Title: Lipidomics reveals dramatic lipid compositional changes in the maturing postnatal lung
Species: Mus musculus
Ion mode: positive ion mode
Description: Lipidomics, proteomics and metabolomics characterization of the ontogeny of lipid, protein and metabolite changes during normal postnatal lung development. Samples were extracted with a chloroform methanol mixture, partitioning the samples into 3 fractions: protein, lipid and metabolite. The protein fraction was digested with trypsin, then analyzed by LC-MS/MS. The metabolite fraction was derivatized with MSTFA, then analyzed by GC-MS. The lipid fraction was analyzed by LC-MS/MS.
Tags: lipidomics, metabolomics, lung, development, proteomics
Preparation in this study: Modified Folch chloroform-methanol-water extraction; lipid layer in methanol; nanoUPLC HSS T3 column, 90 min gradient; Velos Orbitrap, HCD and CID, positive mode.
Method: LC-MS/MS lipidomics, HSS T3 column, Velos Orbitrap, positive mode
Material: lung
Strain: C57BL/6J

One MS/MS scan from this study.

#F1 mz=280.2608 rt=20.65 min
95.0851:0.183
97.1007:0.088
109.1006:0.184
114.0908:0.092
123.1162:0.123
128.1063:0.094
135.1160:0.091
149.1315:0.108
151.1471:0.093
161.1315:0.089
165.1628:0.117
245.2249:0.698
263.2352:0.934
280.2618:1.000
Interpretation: Probably FA 18:2 amide, C18H33NO, as [M+H]+. (p = 0.72).
Peak formulas, by exact mass: 280.2618 = precursor; 263.2352 = C18H31O+ (NH3 lost); 245.2249 = C18H29+ (H2O + NH3 lost); 165.1628 = C12H21+ (C6H13NO lost); 151.1471 = C11H19+ (C7H15NO lost); 149.1315 = C11H17+ (C7H17NO lost); 135.1160 = C10H15+ (C8H19NO lost); 128.1063 = C7H14NO+ (C11H20 lost); 123.1162 = C9H15+ (C9H19NO lost); 114.0908 = C6H12NO+ (C12H22 lost); 109.1006 = C8H13+ (C10H21NO lost); 97.1007 = C7H13+ (C11H21NO lost); 95.0851 = C7H11+ (C11H23NO lost)
